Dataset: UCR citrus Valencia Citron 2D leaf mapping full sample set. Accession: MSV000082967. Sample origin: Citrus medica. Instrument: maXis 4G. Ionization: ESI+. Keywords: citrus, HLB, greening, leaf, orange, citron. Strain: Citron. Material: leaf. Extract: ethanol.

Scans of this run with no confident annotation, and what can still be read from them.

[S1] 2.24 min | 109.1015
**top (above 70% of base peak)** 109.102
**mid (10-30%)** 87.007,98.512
Best ion formula, uncertain: C8H13+. This scan alone may not settle the call.

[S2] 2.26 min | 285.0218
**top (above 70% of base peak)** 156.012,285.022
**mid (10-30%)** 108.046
Tentatively Sulfaclozine, Nc1ccc(S(=O)(=O)Nc2cncc(Cl)n2)cc1 (C10H9ClN4O2S, [M+H]+). Class: Benzene and substituted derivatives.
Ranked candidates for C10H9ClN4O2S [M+H]+: Sulfaclozine, Nc1ccc(S(=O)(=O)Nc2cncc(Cl)n2)cc1: 0.56 | Sulfachloropyridazine, Nc1ccc(S(=O)(=O)Nc2ccc(Cl)nn2)cc1: 0.32 | sulfachlorpyrazine, Nc1ccc(S(=O)(=O)Nc2cnc(Cl)cn2)cc1: 0.04 | other: 0.08
Peaks: 156.012: C6H6NO2S+ | 285.022: precursor

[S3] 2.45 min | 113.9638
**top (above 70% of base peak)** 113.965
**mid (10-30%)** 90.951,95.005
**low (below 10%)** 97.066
Likely inorganic or metal-containing ion. This scan alone may not settle the call.

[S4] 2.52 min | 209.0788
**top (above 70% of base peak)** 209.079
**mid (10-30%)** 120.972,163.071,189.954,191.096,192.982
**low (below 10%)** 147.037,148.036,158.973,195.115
Best ion formula, uncertain: C9H14NaO4+. Another ion of the same compound would help confirm this.

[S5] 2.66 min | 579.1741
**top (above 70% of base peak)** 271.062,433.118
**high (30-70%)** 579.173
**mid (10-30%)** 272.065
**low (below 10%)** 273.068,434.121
Ion formula C27H31O14+; adduct and structure open. This scan alone may not settle the call.

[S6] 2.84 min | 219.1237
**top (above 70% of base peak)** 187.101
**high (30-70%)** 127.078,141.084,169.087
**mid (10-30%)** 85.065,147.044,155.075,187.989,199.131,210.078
Ion formula C10H19O5+; adduct and structure open. This scan alone may not settle the call. Some main peaks are unassigned, so the spectrum may be mixed.

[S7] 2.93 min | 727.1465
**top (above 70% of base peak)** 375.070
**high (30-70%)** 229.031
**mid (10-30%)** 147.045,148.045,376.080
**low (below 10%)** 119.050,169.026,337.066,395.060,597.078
Best ion formula, uncertain: C32H32NaO18+.
Peaks: 147.045: C9H7O2+ | 169.026: C9H6NaO2+ | 229.031: C7H10NaO7+

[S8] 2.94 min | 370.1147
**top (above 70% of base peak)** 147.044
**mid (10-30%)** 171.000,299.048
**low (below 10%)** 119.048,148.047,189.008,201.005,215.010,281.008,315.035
Likely formula C16H16O9 ([M+NH4]+, ion C16H20NO9+).
Ranked candidates for C16H16O9 [M+NH4]+: COC(=O)CC(C(=O)O)C(OC(=O)C=Cc1ccc(O)cc1)C(=O)O: 0.13 | COC(=O)C(CC(=O)O)C(OC(=O)C=Cc1ccc(O)cc1)C(=O)O (in silico): 0.05 | other: 0.82
Peaks: 119.048: C8H7O+ | 147.044: C9H7O2+

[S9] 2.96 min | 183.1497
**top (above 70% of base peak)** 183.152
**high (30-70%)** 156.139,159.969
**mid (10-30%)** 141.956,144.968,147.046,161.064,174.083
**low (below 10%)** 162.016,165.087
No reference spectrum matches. No confident formula. Mass differences fit HCN to 156.139.

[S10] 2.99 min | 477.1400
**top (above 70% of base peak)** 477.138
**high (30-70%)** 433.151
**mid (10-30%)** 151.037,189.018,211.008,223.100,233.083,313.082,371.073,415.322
Ion formula C21H26NaO11+; adduct and structure open. Another ion of the same compound would help confirm this.

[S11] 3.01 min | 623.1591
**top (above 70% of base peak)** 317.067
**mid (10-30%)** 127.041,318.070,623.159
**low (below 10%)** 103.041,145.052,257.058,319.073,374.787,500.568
Likely formula C28H30O16 ([M+H]+, ion C28H31O16+). This scan alone may not settle the call.
Peaks: 317.067: C16H13O7+ | 623.159: precursor

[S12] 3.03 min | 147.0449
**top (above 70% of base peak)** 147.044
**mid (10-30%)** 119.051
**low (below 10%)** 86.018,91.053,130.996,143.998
Ion formula C9H7O2+; adduct and structure open. This scan alone may not settle the call.

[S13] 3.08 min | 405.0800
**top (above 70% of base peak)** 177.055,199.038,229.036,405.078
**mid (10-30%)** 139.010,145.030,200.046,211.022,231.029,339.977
Likely formula C17H18O10 ([M+Na]+, ion C17H18NaO10+). This scan alone may not settle the call.
Ranked candidates for C17H18O10 [M+Na]+: COC(=O)C(CC(=O)O)C(OC(=O)C=Cc1ccc(O)c(OC)c1)C(=O)O (in silico): 0.08 | COC(=O)C(O)C1OC(=O)C(O)C1OC(=O)C=Cc1ccc(O)c(OC)c1: 0.06 | COC(=O)CC(C(=O)O)C(OC(=O)C=Cc1ccc(O)c(OC)c1)C(=O)O (in silico): 0.03 | other: 0.83
Peaks: 177.055: C10H9O3+ | 199.038: C12H7O3+ | 231.029: C12H7O5+ | 405.078: precursor

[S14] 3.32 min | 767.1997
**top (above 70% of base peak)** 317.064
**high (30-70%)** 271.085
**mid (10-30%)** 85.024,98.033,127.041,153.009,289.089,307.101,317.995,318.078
Best ion formula, uncertain: C32H40NaO20+.

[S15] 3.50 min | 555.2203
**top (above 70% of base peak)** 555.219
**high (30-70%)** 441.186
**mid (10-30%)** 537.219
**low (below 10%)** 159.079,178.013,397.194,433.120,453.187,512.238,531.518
Best ion formula, uncertain: C28H36NaO10+.
